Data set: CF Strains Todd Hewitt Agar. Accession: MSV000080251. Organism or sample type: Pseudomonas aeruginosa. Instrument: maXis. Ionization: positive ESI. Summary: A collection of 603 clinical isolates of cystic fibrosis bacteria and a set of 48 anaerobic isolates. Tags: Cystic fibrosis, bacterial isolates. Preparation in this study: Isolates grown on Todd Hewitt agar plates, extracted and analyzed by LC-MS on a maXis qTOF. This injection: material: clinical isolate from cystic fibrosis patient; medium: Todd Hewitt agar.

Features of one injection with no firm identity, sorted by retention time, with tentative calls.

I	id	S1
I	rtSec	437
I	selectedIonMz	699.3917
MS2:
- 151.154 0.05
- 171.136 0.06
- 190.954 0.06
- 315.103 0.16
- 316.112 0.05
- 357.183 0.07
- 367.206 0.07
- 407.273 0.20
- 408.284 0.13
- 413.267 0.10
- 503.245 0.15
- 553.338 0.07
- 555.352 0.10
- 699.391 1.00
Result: C34H60NaO13+; most likely C34H60O13 as [M+Na]+. No structure assigned. Likely class: Fatty Acyls. This scan alone may not settle the call. Confidence 0.92.
Candidates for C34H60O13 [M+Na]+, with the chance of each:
  CCCCCCCC=CC(CC(=O)O)OC(=O)CC(CCCCCCC)OC1OC(C)C(O)C(O)C1OC1OC(C)C(O)C(O)C1O (in silico), p=11%
  something else, p=89%
Fragment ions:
  171.136 C10H19O2+
  407.273 C22H40NaO5+
  413.267 C24H38NaO4+
  699.391 C34H60NaO13+ precursor

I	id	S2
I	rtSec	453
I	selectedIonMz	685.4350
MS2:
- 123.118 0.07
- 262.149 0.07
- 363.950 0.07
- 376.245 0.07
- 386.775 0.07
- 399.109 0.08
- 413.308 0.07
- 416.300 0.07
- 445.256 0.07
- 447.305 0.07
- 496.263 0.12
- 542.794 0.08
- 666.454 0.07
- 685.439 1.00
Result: Composition C42H63NaO4P+; not identified further. Another ion of the same compound would help confirm this.

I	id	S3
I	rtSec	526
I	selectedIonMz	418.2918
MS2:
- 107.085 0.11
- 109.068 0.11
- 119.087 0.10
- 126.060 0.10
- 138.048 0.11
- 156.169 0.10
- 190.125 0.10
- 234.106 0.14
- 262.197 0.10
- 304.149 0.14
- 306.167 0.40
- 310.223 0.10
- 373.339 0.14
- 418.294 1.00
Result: Fragments with one fitting formula: 107.085 C8H11+. No confident formula. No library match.

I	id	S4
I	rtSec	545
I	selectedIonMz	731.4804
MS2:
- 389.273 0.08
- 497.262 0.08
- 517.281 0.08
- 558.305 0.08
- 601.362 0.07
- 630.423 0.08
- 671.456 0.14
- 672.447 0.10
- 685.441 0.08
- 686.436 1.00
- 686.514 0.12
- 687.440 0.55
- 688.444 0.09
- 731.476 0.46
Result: Neutral losses: C2H4O2 to 671.456. No confident formula. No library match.

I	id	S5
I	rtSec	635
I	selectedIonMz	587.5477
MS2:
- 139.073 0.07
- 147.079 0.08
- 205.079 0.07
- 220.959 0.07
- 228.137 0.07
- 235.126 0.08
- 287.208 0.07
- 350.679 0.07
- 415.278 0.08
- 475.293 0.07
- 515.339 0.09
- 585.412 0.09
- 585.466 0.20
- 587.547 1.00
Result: Best ion formula, uncertain: C36H72N2NaO2+. Another ion of the same compound would help confirm this.

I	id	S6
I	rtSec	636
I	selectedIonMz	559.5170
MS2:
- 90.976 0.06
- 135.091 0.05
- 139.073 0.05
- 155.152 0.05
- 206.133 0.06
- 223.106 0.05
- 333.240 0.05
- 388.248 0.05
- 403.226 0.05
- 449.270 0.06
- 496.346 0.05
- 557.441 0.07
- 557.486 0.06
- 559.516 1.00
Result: Best ion formula, uncertain: C34H68N2NaO2+. Another ion of the same compound would help confirm this.

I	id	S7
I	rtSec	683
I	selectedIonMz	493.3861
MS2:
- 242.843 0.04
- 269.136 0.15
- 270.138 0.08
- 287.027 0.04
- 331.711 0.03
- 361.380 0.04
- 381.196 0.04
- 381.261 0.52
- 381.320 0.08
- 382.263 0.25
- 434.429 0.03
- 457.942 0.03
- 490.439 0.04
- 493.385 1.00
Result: C28H54NaO5+; most likely C28H54O5 as [M+Na]+. No structure assigned. This scan alone may not settle the call. Confidence 0.78.
Candidates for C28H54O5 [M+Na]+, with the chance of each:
  2-ethylhexyl 6-[6-(2-ethylhexoxy)-6-oxohexoxy]hexanoate, CCCCC(CC)COC(=O)CCCCCOCCCCCC(=O)OCC(CC)CCCC, p=17%
  something else, p=83%
Fragment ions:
  381.261 C20H38NaO5+ (C8H16 lost)
  493.385 C28H54NaO5+ precursor

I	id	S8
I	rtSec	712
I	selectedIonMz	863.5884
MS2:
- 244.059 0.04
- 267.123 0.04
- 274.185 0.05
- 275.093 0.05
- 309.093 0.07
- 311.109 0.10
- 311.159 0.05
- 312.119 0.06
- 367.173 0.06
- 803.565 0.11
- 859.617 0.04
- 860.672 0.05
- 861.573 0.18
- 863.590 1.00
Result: Neutral losses: C2H4O2 to 803.565. No confident formula. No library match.

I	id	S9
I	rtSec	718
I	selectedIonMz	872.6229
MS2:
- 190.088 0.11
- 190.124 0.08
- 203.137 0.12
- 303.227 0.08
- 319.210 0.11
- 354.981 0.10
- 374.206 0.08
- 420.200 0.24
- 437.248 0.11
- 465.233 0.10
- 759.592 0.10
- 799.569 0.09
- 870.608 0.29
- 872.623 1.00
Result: No confident formula. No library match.

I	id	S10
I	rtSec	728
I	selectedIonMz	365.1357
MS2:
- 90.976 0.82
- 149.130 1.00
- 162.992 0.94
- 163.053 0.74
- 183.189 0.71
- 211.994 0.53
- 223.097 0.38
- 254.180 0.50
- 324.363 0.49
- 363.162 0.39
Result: Best ion formula, uncertain: C20H22NaO5+. This scan alone may not settle the call.

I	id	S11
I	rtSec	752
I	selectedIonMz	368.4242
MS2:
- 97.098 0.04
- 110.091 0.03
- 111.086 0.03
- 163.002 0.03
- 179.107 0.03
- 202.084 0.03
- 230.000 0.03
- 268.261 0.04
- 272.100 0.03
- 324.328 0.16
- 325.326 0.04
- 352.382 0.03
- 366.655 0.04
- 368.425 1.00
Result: Best ion formula, uncertain: C25H54N+. This scan alone may not settle the call.

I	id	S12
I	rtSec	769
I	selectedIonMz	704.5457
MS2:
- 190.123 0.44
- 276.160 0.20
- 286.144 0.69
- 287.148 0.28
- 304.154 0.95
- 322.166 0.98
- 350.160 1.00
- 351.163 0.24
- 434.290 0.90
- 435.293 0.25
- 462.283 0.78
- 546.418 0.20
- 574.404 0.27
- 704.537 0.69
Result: Ranked ion formulas (unconfirmed): C42H74NO7+ 0.55. Top candidate: [M+H]+ of C42H73NO7. If C42H74NO7+: main product ions: 574.404 C34H56NO6+, 546.418 C33H56NO5+, 462.283 C26H40NO6+, 434.290 C25H40NO5+, 350.160 C18H24NO6+, 322.166 C17H24NO5+, 304.154 C17H22NO4+, 286.144 C17H20NO3+, 276.160 C16H22NO3+, 190.123 C12H16NO+. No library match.

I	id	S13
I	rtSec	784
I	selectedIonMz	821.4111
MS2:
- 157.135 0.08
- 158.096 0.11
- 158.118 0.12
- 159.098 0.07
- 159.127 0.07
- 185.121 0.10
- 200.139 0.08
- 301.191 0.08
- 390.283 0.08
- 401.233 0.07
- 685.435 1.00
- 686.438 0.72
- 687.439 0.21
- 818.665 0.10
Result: Fragments with one fitting formula: 158.118 C8H16NO2+, 158.096 C11H12N+. No confident formula. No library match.
